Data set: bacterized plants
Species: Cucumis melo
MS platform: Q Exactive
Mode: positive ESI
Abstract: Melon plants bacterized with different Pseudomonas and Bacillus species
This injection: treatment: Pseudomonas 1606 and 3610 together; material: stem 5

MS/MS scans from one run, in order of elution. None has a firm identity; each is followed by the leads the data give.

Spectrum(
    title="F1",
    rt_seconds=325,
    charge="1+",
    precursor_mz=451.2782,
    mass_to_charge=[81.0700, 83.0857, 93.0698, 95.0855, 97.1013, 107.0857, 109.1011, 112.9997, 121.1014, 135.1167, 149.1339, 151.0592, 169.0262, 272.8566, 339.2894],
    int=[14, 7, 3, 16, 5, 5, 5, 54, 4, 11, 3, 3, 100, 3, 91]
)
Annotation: Fragments with one fitting formula: 135.1167 C10H15+, 97.1013 C7H13+, 95.0855 C7H11+, 83.0857 C6H11+, 81.0700 C6H9+.

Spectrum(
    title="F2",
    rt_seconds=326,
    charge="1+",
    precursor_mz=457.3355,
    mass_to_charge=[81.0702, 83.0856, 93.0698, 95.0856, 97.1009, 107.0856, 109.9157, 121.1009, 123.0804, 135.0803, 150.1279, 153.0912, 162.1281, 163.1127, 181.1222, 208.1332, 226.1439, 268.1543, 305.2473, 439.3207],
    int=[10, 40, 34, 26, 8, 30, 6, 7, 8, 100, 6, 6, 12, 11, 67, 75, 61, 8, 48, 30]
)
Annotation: Fragments with one fitting formula: 162.1281 C11H16N+, 150.1279 C10H16N+, 135.0803 C9H11O+, 123.0804 C8H11O+, 107.0856 C8H11+, 97.1009 C7H13+, 95.0856 C7H11+, 93.0698 C7H9+, 83.0856 C6H11+, 81.0702 C6H9+.

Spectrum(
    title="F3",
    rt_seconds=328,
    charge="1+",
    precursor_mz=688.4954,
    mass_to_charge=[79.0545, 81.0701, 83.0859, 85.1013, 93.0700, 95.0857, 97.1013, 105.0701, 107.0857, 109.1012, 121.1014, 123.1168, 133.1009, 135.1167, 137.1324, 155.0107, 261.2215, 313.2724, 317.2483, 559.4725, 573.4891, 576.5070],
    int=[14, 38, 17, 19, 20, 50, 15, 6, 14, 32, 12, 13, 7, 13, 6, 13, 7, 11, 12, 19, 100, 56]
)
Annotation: Fragments with one fitting formula: 137.1324 C10H17+, 135.1167 C10H15+, 133.1009 C10H13+, 123.1168 C9H15+, 109.1012 C8H13+, 107.0857 C8H11+, 105.0701 C8H9+, 97.1013 C7H13+, 95.0857 C7H11+, 93.0700 C7H9+, 85.1013 C6H13+, 83.0859 C6H11+, 81.0701 C6H9+, 79.0545 C6H7+.

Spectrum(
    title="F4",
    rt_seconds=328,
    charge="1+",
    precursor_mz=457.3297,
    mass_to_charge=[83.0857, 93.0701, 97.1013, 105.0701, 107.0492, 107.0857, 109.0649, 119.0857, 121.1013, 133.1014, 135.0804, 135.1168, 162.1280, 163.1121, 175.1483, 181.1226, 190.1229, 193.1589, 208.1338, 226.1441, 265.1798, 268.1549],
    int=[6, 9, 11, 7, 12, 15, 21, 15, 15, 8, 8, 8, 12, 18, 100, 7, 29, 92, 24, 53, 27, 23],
    ion=["C6H11+", "C7H9+", "C7H13+", "C8H9+", "C7H7O+", "C8H11+", "C7H9O+", "C9H11+", "", "C10H13+", "C9H11O+", "C10H15+", "", "C11H15O+", "C13H19+", "C11H17O2+", "", "C13H21O+", "", "", "C16H25O3+", ""]
)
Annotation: Ion formula probably C29H45O4+. This scan alone may not settle the call. Confidence 0.87.

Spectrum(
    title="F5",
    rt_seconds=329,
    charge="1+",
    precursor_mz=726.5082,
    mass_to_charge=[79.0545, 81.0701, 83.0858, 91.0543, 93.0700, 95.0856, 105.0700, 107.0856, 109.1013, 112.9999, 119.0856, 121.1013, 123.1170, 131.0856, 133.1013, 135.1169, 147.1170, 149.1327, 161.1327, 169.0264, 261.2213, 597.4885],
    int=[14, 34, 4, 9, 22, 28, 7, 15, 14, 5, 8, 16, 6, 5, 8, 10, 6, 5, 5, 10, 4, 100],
    ion=["C6H7+", "C6H9+", "C6H11+", "C7H7+", "C7H9+", "C7H11+", "C8H9+", "C8H11+", "C8H13+", "CH6O4P+", "C9H11+", "", "C9H15+", "C10H11+", "C10H13+", "C10H15+", "C11H15+", "C11H17+", "C12H17+", "C4H10O5P+", "C18H29O+", "C39H65O4+"]
)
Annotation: [M+NH4]+ of C40H69O8P; a weak lead is CCC=CCC=CCC=CCCCCCCCC(=O)OC(COC(=O)CCCCCCCC=CCC=CCCCCC)COP(=O)(O)OC or something close to it. Confidence 0.66.
Ranked candidates for C40H69O8P [M+NH4]+: 66% CCC=CCC=CCC=CCCCCCCCC(=O)OC(COC(=O)CCCCCCCC=CCC=CCCCCC)COP(=O)(O)OC | 4% CCC=CCC=CCC=CCCCCCCCCCC(=O)OC(COC(=O)CCCCCCCC=CCC=CCCC)COP(=O)(O)OC | 30% something else

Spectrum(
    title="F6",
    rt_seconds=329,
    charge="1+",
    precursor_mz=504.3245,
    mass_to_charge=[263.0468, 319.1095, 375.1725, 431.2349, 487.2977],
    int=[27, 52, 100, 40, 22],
    ion=["C13H12O4P+", "C17H20O4P+", "C21H28O4P+", "C25H36O4P+ (loss of C4H11N)", "C29H44O4P+ (loss of NH3)"]
)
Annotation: [M+NH4]+ of C29H43O4P; best candidate, uncertain: CC(C)(C)c1cc2c(c(C(C)(C)C)c1)OP(=O)(O)Oc1c(cc(C(C)(C)C)cc1C(C)(C)C)C2. Confidence 0.63.
Ranked candidates for C29H43O4P [M+NH4]+: 63% CC(C)(C)c1cc2c(c(C(C)(C)C)c1)OP(=O)(O)Oc1c(cc(C(C)(C)C)cc1C(C)(C)C)C2 | 37% something else

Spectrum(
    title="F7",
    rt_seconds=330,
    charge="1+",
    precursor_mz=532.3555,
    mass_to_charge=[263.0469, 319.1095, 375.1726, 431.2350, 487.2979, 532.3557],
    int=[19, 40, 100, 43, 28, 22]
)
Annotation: Losses from the precursor: C2H7N to 487.2979. Candidate ion formulas, none certain: C31H51NO4P+ (score 0.39, explains 100%).

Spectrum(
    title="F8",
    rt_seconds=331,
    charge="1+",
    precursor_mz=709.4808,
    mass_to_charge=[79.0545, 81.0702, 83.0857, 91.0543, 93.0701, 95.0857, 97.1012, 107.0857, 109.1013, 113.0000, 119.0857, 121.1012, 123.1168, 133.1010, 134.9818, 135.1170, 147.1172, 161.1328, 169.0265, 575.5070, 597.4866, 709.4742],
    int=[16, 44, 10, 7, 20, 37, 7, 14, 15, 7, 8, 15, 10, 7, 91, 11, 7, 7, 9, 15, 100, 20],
    ion=["C6H7+", "C6H9+", "C6H11+", "C7H7+", "C7H9+", "C7H11+", "C7H13+", "C8H11+", "C8H13+", "", "C9H11+", "", "C9H15+", "C10H13+", "CH5NaO4P+", "C10H15+", "C11H15+", "C12H17+", "", "", "", "C38H71NaO8P+ precursor"]
)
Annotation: C38H71NaO8P+; most likely C38H71O8P as [M+Na]+. No structure assigned. Confidence 0.95.
Ranked candidates for C38H71O8P [M+Na]+: 30% CCCCCC=CCC=CCCCCCCCC(=O)OC(COC(=O)CCCCCCCCCCCCCCC)COP(=O)(O)OC | 5% CCCCCC=CCC=CCCCCCCCC(=O)OCC(COP(=O)(O)OC)OC(=O)CCCCCCCCCCCCCCC (in silico) | 4% CCCCCCC=CCC=CCCCCCCCC(=O)OC(COC(=O)CCCCCCCCCCCCCC)COP(=O)(O)OC | 3% CCCCCC=CCC=CCCCCCCCCCC(=O)OC(COC(=O)CCCCCCCCCCCCC)COP(=O)(O)OC | 58% something else

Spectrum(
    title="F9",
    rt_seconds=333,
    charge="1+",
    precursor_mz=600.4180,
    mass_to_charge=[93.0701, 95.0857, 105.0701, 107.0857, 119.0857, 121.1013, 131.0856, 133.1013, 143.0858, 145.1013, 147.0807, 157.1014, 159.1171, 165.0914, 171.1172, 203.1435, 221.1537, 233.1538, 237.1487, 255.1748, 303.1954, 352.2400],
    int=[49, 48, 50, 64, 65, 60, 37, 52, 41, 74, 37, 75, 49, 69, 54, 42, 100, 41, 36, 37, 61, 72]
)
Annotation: Fragments with one fitting formula: 171.1172 C13H15+, 165.0914 C10H13O2+, 159.1171 C12H15+, 157.1014 C12H13+, 145.1013 C11H13+, 143.0858 C11H11+, 133.1013 C10H13+, 131.0856 C10H11+, 119.0857 C9H11+, 107.0857 C8H11+, 105.0701 C8H9+, 95.0857 C7H11+, 93.0701 C7H9+. Candidate ion formulas, none certain: C36H59NO4P+ (score 0.26, explains 100%).

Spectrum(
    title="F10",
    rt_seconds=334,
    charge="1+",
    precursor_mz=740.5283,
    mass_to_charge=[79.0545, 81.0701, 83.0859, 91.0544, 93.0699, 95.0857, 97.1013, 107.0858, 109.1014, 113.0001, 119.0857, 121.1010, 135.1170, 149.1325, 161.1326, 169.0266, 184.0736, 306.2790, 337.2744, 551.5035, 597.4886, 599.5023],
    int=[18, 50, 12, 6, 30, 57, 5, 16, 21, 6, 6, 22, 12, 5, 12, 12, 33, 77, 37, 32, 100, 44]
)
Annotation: Fragments with one fitting formula: 161.1326 C12H17+, 149.1325 C11H17+, 135.1170 C10H15+, 119.0857 C9H11+, 109.1014 C8H13+, 107.0858 C8H11+, 97.1013 C7H13+, 95.0857 C7H11+, 93.0699 C7H9+, 91.0544 C7H7+, 83.0859 C6H11+, 81.0701 C6H9+, 79.0545 C6H7+.

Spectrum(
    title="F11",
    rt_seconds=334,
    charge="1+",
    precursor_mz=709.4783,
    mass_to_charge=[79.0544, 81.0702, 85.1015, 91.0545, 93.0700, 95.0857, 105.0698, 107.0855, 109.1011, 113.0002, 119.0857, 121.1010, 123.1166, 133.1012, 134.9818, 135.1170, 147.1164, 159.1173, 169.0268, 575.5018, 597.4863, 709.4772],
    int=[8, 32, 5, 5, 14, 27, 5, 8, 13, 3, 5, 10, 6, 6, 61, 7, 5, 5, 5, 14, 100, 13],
    ion=["C6H7+", "C6H9+", "C6H13+", "C7H7+", "C7H9+", "C7H11+", "C8H9+", "C8H11+", "C8H13+", "", "C9H11+", "", "C9H15+", "C10H13+", "CH5NaO4P+", "C10H15+", "C11H15+", "C12H15+", "", "", "", "C38H71NaO8P+ precursor"]
)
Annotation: C38H71NaO8P+; most likely C38H71O8P as [M+Na]+. No structure assigned. Confidence 0.96.
Ranked candidates for C38H71O8P [M+Na]+: 30% CCCCCC=CCC=CCCCCCCCC(=O)OC(COC(=O)CCCCCCCCCCCCCCC)COP(=O)(O)OC | 5% CCCCCC=CCC=CCCCCCCCC(=O)OCC(COP(=O)(O)OC)OC(=O)CCCCCCCCCCCCCCC (in silico) | 4% CCCCCCC=CCC=CCCCCCCCC(=O)OC(COC(=O)CCCCCCCCCCCCCC)COP(=O)(O)OC | 3% CCCCCC=CCC=CCCCCCCCCCC(=O)OC(COC(=O)CCCCCCCCCCCCC)COP(=O)(O)OC | 58% something else

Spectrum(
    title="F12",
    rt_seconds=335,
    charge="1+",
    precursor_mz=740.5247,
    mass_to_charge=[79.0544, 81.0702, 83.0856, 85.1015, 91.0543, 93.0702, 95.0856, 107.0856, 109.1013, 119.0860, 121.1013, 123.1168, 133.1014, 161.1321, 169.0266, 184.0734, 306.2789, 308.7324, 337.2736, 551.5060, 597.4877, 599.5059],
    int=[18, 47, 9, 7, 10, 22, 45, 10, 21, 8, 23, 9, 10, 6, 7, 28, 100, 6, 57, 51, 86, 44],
    ion=["C6H7+", "C6H9+", "C6H11+", "C6H13+", "C7H7+", "C7H9+", "C7H11+", "C8H11+", "C8H13+", "C9H11+", "", "C9H15+", "C10H13+", "C12H17+", "C4H10O5P+", "C5H15NO4P+", "C20H36NO+", "", "C21H37O3+", "", "", "C39H67O4+"]
)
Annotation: Ion formula probably C41H75NO8P+. Confidence 0.90.

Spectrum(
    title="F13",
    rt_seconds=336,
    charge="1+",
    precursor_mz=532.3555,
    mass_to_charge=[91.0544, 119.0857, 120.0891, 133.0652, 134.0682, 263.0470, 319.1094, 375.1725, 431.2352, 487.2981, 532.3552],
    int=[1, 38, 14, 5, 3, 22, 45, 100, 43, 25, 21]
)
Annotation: Losses from the precursor: C2H7N to 487.2981. Fragments with one fitting formula: 119.0857 C9H11+.

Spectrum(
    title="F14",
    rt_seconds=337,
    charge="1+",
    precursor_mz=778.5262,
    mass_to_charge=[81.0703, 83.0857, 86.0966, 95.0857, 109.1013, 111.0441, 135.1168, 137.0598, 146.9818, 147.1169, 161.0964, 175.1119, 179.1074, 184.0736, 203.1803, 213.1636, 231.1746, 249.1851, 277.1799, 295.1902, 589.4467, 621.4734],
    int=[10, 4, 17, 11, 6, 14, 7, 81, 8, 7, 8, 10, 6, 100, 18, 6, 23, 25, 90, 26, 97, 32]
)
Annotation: Fragments with one fitting formula: 147.1169 C11H15+, 135.1168 C10H15+, 111.0441 C6H7O2+, 109.1013 C8H13+, 95.0857 C7H11+, 86.0966 C5H12N+, 81.0703 C6H9+.

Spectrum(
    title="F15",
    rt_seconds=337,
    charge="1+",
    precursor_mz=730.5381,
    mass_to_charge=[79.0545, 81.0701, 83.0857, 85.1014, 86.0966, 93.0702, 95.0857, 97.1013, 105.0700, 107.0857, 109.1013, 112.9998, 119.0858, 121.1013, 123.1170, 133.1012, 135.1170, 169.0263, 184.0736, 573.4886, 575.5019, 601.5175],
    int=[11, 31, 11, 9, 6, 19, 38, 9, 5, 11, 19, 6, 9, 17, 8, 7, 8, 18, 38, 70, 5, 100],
    ion=["C6H7+", "C6H9+", "C6H11+", "C6H13+", "C5H12N+", "C7H9+", "C7H11+", "C7H13+", "C8H9+", "C8H11+", "C8H13+", "CH6O4P+", "C9H11+", "", "C9H15+", "C10H13+", "C10H15+", "C4H10O5P+", "C5H15NO4P+", "C37H65O4+", "C37H67O4+", "C39H69O4+"]
)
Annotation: C40H77NO8P+; most likely C40H76NO8P as [M+H]+. No structure assigned. Confidence 0.90.
Ranked candidates for C40H73O8P [M+NH4]+: 19% CCC=CCC=CCC=CCCCCCCCC(=O)OC(COC(=O)CCCCCCCCCCCCCCCCC)COP(=O)(O)OC | 81% something else
